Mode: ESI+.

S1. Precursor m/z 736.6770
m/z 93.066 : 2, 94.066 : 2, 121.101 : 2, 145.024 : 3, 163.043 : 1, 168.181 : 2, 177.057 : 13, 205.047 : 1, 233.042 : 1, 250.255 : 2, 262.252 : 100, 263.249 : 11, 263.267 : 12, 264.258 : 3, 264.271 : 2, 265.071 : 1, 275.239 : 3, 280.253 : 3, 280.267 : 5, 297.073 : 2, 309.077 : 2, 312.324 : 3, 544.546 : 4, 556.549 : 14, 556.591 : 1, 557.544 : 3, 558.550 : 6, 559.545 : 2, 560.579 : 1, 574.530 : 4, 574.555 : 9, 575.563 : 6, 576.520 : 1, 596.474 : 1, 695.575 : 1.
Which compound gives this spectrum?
Tentative formulas, best first: C45H90N3O2S+ 0.37. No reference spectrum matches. Observed at 8.6 min.

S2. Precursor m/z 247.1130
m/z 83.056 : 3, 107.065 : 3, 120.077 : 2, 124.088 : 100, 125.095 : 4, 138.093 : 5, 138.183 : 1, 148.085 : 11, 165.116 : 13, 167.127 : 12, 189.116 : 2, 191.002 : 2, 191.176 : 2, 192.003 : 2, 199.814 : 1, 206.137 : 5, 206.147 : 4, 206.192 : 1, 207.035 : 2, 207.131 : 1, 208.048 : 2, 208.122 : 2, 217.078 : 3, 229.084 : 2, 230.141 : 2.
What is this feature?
Tentative formulas, best first: C18H15O+ 0.14. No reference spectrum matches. Observed at 8.6 min.

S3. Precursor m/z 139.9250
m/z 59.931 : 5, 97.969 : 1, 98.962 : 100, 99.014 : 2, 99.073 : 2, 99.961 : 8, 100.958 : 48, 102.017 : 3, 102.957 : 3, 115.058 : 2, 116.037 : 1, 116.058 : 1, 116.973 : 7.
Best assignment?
Reads as inorganic or metal-containing ion. (p = 0.80). Observed at 8.6 min.

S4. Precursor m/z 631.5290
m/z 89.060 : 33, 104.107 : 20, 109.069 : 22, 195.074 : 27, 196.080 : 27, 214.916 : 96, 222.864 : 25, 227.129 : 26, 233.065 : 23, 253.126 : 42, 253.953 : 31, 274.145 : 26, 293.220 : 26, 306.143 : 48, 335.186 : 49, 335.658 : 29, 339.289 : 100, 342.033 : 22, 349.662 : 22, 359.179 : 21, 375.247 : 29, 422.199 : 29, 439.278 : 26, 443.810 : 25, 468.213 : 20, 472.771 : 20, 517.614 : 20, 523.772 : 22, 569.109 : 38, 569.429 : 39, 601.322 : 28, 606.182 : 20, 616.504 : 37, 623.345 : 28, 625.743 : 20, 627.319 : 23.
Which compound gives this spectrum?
Low-mass fragments fit 104.107 C5H14NO+, 89.060 C4H9O2+. No formula scored well. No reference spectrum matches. Observed at 8.6 min.

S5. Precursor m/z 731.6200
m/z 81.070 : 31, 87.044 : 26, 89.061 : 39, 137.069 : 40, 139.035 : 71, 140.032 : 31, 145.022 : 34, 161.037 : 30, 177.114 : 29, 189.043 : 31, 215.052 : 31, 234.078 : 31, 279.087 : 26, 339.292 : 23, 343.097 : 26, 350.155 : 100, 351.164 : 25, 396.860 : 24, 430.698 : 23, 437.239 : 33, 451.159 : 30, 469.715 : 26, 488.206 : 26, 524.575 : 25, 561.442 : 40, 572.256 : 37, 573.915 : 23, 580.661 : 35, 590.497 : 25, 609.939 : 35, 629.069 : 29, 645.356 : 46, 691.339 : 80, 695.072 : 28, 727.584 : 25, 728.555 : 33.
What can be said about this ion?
Low-mass fragments fit 87.044 C4H7O2+, 81.070 C6H9+. No formula scored well. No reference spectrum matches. Observed at 8.6 min.

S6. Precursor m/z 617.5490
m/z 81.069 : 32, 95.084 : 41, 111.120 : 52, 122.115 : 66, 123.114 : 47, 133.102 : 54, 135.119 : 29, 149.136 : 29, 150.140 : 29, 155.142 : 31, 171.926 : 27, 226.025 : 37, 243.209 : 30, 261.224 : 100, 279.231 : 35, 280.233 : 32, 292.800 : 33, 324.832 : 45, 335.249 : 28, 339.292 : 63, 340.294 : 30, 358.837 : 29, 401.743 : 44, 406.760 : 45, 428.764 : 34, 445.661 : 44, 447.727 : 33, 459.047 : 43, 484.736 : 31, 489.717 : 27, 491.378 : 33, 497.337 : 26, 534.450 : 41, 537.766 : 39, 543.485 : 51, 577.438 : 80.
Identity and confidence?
Low-mass fragments fit 133.102 C10H13+. No formula scored well. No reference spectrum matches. Observed at 8.6 min.

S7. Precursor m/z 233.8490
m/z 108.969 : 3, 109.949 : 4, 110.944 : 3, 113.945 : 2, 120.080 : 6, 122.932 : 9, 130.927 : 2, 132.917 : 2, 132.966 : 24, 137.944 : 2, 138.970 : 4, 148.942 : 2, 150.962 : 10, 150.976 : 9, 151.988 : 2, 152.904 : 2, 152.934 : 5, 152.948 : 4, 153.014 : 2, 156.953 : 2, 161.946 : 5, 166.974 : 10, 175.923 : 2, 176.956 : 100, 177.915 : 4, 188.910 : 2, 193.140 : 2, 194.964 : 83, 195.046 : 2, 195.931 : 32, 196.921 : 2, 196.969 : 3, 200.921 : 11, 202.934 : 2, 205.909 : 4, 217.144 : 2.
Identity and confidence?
Reads as inorganic or metal-containing ion. (p = 0.80). Observed at 8.7 min.

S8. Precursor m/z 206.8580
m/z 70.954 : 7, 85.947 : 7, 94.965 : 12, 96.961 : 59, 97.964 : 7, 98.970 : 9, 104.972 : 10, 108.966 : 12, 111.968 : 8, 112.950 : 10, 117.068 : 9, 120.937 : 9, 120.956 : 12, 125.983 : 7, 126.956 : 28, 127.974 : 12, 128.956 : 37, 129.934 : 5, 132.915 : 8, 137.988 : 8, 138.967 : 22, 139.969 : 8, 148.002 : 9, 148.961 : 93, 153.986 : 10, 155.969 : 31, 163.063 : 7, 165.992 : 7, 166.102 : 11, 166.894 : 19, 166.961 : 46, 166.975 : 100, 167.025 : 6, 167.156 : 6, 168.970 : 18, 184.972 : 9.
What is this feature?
Reads as inorganic or metal-containing ion. (p = 0.65). Observed at 8.7 min.

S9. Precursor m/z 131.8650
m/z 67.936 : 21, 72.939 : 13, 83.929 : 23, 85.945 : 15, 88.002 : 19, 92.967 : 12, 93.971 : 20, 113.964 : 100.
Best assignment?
Reads as inorganic or metal-containing ion. (p = 0.65). Observed at 8.7 min.

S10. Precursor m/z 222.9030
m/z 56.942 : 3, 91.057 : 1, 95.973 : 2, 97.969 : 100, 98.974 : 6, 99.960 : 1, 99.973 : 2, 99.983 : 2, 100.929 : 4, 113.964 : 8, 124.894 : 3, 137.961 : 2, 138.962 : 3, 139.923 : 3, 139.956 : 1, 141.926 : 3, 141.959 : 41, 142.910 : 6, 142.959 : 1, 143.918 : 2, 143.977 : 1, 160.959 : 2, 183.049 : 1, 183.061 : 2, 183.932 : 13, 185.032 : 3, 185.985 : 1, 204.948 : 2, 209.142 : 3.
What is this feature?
Reads as inorganic or metal-containing ion. (p = 0.80). Observed at 8.7 min.

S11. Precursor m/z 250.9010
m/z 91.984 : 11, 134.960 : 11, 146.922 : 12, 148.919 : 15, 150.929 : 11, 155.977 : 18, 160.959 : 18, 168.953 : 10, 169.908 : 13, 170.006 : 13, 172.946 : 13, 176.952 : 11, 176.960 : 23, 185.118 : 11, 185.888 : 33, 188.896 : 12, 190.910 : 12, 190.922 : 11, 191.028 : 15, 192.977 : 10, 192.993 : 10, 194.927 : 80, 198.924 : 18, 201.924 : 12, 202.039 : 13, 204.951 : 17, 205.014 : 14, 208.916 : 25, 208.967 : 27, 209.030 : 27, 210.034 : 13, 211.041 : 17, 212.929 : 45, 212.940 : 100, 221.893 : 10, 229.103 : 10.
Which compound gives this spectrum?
Reads as inorganic or metal-containing ion. (p = 0.65). Observed at 8.7 min.

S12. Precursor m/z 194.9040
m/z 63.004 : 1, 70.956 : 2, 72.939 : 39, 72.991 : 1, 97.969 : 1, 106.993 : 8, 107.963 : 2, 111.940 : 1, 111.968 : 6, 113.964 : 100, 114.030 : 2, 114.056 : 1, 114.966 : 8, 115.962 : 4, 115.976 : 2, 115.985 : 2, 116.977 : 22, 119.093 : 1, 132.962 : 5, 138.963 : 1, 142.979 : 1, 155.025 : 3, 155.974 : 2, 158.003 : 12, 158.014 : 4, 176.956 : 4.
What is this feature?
Reads as inorganic or metal-containing ion. (p = 0.80). Observed at 8.7 min.

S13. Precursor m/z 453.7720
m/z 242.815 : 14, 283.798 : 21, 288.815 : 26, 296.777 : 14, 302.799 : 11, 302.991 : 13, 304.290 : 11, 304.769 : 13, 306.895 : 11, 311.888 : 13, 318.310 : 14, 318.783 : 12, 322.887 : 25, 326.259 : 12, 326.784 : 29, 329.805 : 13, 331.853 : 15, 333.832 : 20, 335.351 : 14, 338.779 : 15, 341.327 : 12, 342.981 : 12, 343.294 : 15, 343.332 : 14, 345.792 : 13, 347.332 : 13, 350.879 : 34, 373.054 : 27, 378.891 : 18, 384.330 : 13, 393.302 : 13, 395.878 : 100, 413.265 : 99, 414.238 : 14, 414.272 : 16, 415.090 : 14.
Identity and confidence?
Reads as inorganic or metal-containing ion. (p = 0.65). Observed at 8.8 min.

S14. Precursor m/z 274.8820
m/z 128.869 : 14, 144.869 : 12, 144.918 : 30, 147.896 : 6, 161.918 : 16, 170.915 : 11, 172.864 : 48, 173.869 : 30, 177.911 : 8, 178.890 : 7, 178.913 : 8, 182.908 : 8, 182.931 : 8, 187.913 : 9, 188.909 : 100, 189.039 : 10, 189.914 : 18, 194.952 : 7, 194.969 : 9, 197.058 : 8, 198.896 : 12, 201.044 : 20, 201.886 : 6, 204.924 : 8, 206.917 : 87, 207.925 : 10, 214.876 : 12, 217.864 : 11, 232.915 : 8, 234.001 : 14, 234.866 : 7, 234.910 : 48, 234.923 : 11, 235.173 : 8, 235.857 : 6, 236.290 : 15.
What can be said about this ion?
Reads as inorganic or metal-containing ion. (p = 0.65). Observed at 8.8 min.

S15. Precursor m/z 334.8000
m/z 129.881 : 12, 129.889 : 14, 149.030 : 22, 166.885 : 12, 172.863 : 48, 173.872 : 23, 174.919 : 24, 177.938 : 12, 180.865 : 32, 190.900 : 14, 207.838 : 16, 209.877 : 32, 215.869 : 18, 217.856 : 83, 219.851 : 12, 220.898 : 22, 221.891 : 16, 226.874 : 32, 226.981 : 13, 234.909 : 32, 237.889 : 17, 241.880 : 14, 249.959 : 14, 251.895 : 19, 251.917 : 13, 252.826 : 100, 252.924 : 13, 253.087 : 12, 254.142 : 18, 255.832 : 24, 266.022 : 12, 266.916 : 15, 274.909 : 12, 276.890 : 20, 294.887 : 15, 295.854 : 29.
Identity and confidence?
Reads as inorganic or metal-containing ion. (p = 0.65). Observed at 8.8 min.

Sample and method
Sample origin: Lecanicillium psalliotae
Instrument: Xevo TQ MS
Sample metadata: strain: H35; medium: white rice
Dataset: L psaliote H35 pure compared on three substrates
Keywords: Hyperparasite fungi
